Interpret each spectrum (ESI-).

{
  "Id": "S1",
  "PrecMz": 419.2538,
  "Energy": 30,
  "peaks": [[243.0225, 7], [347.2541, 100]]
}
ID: Ion formula C22H40ClO5-; adduct and structure open. This ion alone may not settle the call. Eluted at 1.5 min.

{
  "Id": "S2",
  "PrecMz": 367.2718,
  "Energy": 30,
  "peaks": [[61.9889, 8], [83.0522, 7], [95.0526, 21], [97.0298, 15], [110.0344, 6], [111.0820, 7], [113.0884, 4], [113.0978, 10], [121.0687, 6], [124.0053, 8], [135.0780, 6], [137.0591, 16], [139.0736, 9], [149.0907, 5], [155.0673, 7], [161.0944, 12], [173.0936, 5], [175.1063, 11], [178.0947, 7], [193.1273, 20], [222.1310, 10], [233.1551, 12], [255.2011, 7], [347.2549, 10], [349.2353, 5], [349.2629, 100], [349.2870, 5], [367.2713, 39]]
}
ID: Tentative composition C22H37O4-. The selected precursor is its M+2 isotope peak. The spectrum may be mixed. Eluted at 1.6 min.

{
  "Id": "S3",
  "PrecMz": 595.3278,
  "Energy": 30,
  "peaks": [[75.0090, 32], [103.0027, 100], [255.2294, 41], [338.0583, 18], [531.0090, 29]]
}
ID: Tentatively the lipid LPG 20:2 (C26H49O9P, [M+CH3COO]-). This ion alone may not settle the call. Eluted at 1.6 min.
Assigned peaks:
- 75.0090 C2H3O3-
- 103.0027 C3H3O4-
- 255.2294 C16H31O2-

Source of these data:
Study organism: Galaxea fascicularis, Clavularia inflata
Instrument: ABI Sciex 6600 TripleTOF
Study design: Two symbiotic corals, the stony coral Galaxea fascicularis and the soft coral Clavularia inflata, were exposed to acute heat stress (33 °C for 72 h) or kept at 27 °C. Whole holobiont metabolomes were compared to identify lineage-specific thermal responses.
Material: whole coral holobiont
Treatment: control (27 °C)
Time: 72 h
Method: HILIC, negative mode
Data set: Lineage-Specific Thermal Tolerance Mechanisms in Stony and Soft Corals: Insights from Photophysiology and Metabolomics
